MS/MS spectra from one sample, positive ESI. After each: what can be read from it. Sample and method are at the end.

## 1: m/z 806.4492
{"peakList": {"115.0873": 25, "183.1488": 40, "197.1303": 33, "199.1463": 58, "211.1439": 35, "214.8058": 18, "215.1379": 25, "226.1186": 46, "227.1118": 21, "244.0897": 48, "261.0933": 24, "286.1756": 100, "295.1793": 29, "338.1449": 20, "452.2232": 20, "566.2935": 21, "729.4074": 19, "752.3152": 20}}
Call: Low-mass fragments fit 115.0873 C5H11N2O+. Eluted at 3.8 min.

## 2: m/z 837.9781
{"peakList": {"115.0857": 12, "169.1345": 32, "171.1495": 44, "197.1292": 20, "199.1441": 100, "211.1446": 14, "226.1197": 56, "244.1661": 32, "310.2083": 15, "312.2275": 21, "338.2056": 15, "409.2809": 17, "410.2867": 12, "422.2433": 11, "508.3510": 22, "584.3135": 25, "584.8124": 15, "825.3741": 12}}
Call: Low-mass fragments fit 115.0857 C5H11N2O+. Eluted at 4.0 min.

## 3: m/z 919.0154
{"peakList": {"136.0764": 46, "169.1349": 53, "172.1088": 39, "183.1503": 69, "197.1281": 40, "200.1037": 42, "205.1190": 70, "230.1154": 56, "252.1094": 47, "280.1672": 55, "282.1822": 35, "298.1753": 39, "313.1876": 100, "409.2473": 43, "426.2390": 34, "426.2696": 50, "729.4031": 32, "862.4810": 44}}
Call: No confident match or formula. Eluted at 4.3 min.

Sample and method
Organism: Homo sapiens
MS platform: maXis
This injection: material: breast milk; method: RPLC positive mode, maXis impact HD
Study: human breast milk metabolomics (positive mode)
Keywords: breast milk, prenatal, drugs
